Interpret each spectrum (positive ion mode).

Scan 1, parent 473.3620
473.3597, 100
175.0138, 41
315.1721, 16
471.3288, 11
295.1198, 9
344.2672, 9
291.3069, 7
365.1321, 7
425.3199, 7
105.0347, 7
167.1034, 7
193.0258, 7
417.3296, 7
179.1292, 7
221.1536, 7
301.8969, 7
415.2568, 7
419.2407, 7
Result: Best ion formula, uncertain: C28H50NaO4+. This ion alone may not settle the call. Observed at 541 s.

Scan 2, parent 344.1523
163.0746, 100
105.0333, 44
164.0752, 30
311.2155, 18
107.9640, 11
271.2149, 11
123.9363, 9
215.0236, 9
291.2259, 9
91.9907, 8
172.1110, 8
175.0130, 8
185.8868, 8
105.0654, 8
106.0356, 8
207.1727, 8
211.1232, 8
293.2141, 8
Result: Best ion formula, uncertain: C19H22NO5+. Observed at 577 s.
Peaks: 105.0333: C7H5O+ | 163.0746: C10H11O2+ | 172.1110: C12H14N+

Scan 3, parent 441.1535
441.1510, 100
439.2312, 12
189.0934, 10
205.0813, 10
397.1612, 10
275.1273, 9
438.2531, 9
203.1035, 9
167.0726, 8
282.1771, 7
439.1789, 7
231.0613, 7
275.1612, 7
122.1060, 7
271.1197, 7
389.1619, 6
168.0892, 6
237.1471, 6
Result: Best ion formula, uncertain: C22H26NaO8+. This ion alone may not settle the call. Observed at 214 s.

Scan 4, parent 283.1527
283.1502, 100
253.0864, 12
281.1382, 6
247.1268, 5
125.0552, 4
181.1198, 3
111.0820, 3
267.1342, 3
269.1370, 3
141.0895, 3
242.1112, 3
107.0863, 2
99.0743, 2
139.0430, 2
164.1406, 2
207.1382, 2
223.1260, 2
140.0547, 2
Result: Best ion formula, uncertain: C15H23O5+. This ion alone may not settle the call. Observed at 188 s.

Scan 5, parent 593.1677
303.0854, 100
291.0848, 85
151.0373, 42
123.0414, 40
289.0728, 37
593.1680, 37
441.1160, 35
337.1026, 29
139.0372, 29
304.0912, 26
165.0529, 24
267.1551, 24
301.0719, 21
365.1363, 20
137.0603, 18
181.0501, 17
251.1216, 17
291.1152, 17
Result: Best ion formula, uncertain: C31H29O12+. Observed at 165 s.
Peaks: 137.0603: C8H9O2+ | 139.0372: C7H7O3+ | 151.0373: C8H7O3+ | 165.0529: C9H9O3+ | 181.0501: C9H9O4+ | 289.0728: C8H17O11+ | 291.0848: C15H15O6+ | 291.1152: C23H15+ | 303.0854: C16H15O6+ | 337.1026: C20H17O5+ | 365.1363: C22H21O5+ | 441.1160: C23H21O9+ | 593.1680: C31H29O12+ (precursor)
Ranked candidates for C31H28O12 [M+H]+: 38% 8,8'-Methylenebiscatechin, Oc1ccc(C2Oc3c(Cc4c(O)cc(O)c5c4OC(c4ccc(O)c(O)c4)C(O)C5)c(O)cc(O)c3CC2O)cc1O | 4% Oc1ccc(C2Oc3cc(O)c(Cc4c(O)cc5c(c4O)CC(O)C(c4ccc(O)c(O)c4)O5)c(O)c3CC2O)cc1O | 4% Oc1ccc(C2Oc3cc(O)c(Cc4c(O)cc(O)c5c4OC(c4ccc(O)c(O)c4)C(O)C5)c(O)c3CC2O)cc1O | 54% other

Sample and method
Organism: Homo sapiens
Instrument: maXis
Preparation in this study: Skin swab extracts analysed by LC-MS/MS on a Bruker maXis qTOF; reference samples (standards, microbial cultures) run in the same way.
Sample: material: skin swab
Study: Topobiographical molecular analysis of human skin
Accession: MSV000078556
